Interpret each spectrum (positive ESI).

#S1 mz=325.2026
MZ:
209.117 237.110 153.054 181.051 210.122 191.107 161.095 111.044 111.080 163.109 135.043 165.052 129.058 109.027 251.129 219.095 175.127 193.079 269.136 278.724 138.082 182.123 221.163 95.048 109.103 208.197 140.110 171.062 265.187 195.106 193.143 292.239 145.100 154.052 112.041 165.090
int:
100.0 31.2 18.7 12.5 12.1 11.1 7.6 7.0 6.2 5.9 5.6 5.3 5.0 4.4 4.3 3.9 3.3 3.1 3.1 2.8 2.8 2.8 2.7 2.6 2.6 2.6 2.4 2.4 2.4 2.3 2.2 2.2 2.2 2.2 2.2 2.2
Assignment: C18H29O5+; most likely C18H28O5 as [M+H]+. No structure assigned. Observed at 10.9 min.
Assigned peaks: 109.027 C6H5O2+; 111.044 C6H7O2+; 111.080 C7H11O+; 135.043 C8H7O2+; 153.054 C8H9O3+; 161.095 C11H13O+; 181.051 C9H9O4+; 191.107 C12H15O2+; 209.117 C12H17O3+; 237.110 C13H17O4+; 251.129 C14H19O4+

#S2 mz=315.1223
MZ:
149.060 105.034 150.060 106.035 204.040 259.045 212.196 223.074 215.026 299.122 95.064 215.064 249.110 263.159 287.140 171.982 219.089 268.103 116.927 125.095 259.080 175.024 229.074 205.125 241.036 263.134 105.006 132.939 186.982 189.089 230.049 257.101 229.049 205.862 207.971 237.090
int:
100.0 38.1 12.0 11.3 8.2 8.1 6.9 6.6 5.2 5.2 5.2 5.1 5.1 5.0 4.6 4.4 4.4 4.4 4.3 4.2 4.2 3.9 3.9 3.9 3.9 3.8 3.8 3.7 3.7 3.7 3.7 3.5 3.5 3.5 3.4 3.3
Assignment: [M+H]+ of C18H18O5; best candidate, uncertain: Diethylene glycol dibenzoate, O=C(OCCOCCOC(=O)c1ccccc1)c1ccccc1. Observed at 9.4 min.
Possible structures for C18H18O5 [M+H]+ (probability): Diethylene glycol dibenzoate, O=C(OCCOCCOC(=O)c1ccccc1)c1ccccc1 0.60; something else 0.40
Assigned peaks: 105.034 C7H5O+; 125.095 C8H13O+; 149.060 C9H9O2+; 223.074 C15H11O2+; 249.110 C14H17O4+

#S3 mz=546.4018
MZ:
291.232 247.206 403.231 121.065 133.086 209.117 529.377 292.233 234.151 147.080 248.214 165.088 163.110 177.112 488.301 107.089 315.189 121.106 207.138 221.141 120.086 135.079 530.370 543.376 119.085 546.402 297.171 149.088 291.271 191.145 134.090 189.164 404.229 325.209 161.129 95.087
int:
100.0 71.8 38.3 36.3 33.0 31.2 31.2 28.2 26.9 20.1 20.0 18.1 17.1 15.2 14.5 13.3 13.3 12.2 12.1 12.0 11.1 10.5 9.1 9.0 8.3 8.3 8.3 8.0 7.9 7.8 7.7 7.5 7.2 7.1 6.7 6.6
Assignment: Best ion formula, uncertain: C29H56NO8+. Observed at 11.5 min.
Assigned peaks: 95.087 C7H11+; 119.085 C9H11+; 121.065 C8H9O+; 135.079 C9H11O+; 147.080 C10H11O+; 163.110 C11H15O+; 189.164 C14H21+; 191.145 C13H19O+; 207.138 C13H19O2+; 209.117 C12H17O3+; 234.151 C14H20NO2+; 247.206 C17H27O+; 291.232 C19H31O2+; 291.271 C20H35O+; 297.171 C16H25O5+; 403.231 C20H35O8+; 404.229 C19H34NO8+; 529.377 C29H53O8+; 530.370 C28H52NO8+; 546.402 C29H56NO8+ precursor

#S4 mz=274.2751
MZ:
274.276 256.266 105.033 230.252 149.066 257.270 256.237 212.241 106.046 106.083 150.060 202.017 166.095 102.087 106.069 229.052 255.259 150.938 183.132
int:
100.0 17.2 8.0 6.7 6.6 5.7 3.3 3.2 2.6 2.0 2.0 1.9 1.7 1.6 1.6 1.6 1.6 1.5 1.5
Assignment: Best ion formula, uncertain: C16H36NO2+. Observed at 9.3 min.

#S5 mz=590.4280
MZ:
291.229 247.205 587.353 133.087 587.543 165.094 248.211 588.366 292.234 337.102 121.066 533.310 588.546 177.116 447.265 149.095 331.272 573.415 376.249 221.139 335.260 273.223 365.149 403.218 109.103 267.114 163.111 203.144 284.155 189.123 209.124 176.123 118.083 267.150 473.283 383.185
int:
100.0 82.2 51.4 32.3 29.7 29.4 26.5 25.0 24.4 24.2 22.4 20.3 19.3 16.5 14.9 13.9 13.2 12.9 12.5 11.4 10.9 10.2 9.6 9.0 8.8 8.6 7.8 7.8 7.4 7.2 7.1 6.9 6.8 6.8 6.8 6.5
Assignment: C31H60NO9+; most likely C31H56O9 as [M+NH4]+. No structure assigned. Observed at 11.5 min.
Possible structures for C31H56O9 [M+NH4]+ (probability): CCCCCCCCCc1ccc(OCCOCCOCCOCCOCCOCCOCCOCCO)cc1 0.48; CC(C)CCCCCCc1cccc(OCCOCCOCCOCCOCCOCCOCCOCCO)c1 0.05; CCCCCCCCCc1ccccc1OCCOCCOCCOCCOCCOCCOCCOCCO 0.04; something else 0.43
Assigned peaks: 121.066 C8H9O+; 149.095 C10H13O+; 163.111 C11H15O+; 203.144 C14H19O+; 247.205 C17H27O+; 273.223 C19H29O+; 291.229 C19H31O2+

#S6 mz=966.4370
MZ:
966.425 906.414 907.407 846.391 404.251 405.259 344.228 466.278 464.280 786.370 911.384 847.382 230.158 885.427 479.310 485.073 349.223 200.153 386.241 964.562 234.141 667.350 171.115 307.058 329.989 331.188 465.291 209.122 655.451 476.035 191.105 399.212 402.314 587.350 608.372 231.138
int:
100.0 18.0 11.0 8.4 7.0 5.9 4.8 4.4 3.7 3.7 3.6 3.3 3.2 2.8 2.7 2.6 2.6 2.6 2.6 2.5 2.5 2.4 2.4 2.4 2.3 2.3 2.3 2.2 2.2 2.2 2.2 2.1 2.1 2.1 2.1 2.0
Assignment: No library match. No formula scored well. Neutral losses: C2H4O2 to 906.414, C6H12O6 to 786.370. Observed at 10.6 min.

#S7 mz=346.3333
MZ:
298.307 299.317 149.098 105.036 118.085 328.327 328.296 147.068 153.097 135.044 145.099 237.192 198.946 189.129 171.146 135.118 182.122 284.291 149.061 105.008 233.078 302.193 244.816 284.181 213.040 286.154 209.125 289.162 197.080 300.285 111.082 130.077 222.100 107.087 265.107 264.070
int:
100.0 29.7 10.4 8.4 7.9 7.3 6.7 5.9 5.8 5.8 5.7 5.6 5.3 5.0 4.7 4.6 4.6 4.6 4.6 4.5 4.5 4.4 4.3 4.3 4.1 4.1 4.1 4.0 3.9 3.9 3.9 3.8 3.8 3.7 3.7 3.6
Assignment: Composition C20H44NO3+; not identified further. Likely class: Organonitrogen compounds. A better scan would help confirm this. Observed at 10.1 min.
Possible structures for C20H44NO3 [M]+ (probability): CCCCCCCCCCCCCCCC[N+](O)(CCO)CCO (in silico) 0.16; something else 0.84
Assigned peaks: 118.085 C5H12NO2+; 135.118 C10H15+; 298.307 C19H40NO+

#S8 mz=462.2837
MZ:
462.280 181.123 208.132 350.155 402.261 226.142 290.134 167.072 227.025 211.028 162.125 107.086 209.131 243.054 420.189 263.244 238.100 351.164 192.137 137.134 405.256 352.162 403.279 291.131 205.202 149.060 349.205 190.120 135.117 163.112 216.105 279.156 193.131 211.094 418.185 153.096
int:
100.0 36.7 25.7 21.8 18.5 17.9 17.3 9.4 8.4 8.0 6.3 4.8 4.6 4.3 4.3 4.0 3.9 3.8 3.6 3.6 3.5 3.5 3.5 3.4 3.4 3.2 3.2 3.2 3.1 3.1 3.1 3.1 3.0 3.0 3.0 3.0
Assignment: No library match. No formula scored well. Neutral losses: C2H4O2 to 402.261. Fragments with one fitting formula: 137.134 C10H17+, 107.086 C8H11+. Observed at 11.5 min.

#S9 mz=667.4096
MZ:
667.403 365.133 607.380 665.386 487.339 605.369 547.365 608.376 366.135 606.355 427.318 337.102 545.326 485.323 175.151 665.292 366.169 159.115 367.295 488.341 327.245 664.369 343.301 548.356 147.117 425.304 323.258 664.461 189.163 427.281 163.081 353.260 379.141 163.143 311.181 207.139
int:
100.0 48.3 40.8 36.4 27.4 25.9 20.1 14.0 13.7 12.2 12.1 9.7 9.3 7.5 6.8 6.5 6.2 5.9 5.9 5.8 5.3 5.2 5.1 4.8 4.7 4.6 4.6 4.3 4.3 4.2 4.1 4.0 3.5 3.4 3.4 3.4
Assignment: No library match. No formula scored well. Neutral losses: C12H20O10 to 343.301. Fragments with one fitting formula: 163.143 C7H19N2O2+. Observed at 11.4 min.

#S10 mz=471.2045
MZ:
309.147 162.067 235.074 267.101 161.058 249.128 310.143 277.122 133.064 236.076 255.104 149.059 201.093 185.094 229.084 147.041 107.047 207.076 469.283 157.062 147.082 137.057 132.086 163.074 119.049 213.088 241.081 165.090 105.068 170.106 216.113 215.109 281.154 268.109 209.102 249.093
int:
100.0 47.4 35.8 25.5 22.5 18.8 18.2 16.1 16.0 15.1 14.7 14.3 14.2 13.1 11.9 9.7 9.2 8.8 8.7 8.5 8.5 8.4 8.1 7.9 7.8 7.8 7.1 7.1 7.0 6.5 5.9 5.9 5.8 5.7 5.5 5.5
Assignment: Best ion formula, uncertain: C26H31O8+. A better scan would help confirm this. Observed at 9.5 min.
Assigned peaks: 105.068 C8H9+; 119.049 C8H7O+; 133.064 C9H9O+; 149.059 C9H9O2+; 163.074 C10H11O2+; 165.090 C10H13O2+; 201.093 C13H13O2+; 209.102 C8H17O6+; 215.109 C14H15O2+; 229.084 C14H13O3+; 235.074 C16H11O2+; 249.093 C17H13O2+; 249.128 C18H17O+; 255.104 C16H15O3+; 267.101 C17H15O3+; 277.122 C19H17O2+; 281.154 C19H21O2+; 309.147 C20H21O3+

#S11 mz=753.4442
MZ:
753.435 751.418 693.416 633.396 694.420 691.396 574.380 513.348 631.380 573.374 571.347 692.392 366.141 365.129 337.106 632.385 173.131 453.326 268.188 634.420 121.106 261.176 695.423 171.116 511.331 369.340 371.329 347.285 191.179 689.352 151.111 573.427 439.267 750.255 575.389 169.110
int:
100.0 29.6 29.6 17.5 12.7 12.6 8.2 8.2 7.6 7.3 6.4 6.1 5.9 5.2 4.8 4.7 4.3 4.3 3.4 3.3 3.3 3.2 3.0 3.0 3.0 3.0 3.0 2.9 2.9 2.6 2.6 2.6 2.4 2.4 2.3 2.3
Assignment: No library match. No formula scored well. Observed at 11.4 min.

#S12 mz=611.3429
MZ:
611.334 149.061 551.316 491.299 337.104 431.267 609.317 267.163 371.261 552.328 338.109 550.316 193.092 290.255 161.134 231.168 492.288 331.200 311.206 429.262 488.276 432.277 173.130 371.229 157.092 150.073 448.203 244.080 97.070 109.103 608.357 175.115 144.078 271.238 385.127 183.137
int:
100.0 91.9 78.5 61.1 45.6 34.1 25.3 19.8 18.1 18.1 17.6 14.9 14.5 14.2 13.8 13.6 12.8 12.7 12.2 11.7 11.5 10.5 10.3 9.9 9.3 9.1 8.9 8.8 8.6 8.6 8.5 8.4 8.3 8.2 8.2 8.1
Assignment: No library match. No formula scored well. Neutral losses: C2H4O2 to 551.316. Fragments with one fitting formula: 109.103 C8H13+. Observed at 10.9 min.

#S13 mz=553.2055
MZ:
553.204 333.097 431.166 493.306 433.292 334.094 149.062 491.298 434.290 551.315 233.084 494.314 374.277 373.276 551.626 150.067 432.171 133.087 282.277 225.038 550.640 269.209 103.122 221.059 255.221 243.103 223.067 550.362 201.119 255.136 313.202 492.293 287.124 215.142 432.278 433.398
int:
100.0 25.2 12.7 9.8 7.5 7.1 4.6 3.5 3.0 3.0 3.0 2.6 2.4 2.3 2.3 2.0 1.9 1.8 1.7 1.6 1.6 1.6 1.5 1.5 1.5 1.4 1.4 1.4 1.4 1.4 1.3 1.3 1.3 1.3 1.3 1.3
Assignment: Best ion formula, uncertain: C28H34NaO10+. A better scan would help confirm this. Observed at 11.1 min.

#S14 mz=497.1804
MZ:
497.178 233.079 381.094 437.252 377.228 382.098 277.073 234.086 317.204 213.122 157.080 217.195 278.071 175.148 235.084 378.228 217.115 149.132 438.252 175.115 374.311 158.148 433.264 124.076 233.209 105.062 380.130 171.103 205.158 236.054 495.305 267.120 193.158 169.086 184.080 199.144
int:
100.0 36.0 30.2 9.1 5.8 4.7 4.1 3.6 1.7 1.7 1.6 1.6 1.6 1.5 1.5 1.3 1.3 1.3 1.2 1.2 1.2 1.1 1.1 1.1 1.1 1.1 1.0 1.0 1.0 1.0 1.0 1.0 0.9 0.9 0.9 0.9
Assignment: C25H30NaO9+; most likely C25H30O9 as [M+Na]+. No structure assigned. Likely class: Benzene and substituted derivatives. Observed at 10.4 min.
Assigned peaks: 175.148 C13H19+; 277.073 C14H13O6+; 381.094 C19H18NaO7+; 497.178 C25H30NaO9+ precursor

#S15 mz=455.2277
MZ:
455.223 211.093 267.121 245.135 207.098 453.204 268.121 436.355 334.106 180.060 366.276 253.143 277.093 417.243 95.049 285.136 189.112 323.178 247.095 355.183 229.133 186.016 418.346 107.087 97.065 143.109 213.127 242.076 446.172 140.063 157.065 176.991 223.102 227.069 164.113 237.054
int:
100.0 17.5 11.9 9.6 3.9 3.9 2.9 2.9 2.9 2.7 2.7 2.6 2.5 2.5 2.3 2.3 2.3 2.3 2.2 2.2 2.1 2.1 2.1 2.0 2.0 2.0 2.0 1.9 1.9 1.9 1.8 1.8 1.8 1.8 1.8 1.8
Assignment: Best ion formula, uncertain: C21H36NaO9+. Observed at 9.8 min.
Assigned peaks: 95.049 C6H7O+; 97.065 C6H9O+; 107.087 C8H11+; 157.065 C11H9O+; 189.112 C9H17O4+; 207.098 C10H16NaO3+; 211.093 C9H16NaO4+; 277.093 C11H17O8+; 285.136 C14H21O6+; 455.223 C21H36NaO9+ precursor

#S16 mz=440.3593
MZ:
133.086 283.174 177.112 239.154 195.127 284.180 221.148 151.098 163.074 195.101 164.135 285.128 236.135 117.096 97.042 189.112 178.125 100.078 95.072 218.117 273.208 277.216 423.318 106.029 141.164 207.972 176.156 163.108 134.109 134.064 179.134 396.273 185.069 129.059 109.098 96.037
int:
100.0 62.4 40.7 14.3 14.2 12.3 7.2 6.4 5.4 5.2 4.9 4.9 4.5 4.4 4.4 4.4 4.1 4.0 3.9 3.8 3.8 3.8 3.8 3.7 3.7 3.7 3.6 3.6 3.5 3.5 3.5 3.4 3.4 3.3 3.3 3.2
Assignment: C22H50NO7+; most likely C22H46O7 as [M+NH4]+. No structure assigned. Observed at 11.2 min.
Possible structures for C22H46O7 [M+NH4]+ (probability): CCCCCCCCCCOCCOCCOCCOCCOCCOCCO 0.43; CCCCCCC(CCC)OCCOCCOCCOCCOCCOCCO 0.04; CCCCCCCCCCC(O)COCCOCCOCCOCCOCCO 0.03; something else 0.50
Assigned peaks: 133.086 C6H13O3+; 163.074 C10H11O2+; 177.112 C8H17O4+; 189.112 C9H17O4+; 195.101 C11H15O3+; 283.174 C12H27O7+

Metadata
Study organism: Colostethus panamansis
MS platform: maXis
Setting: dorsal skin
Extract: ethyl acetate
Medium: R2A broth
Study: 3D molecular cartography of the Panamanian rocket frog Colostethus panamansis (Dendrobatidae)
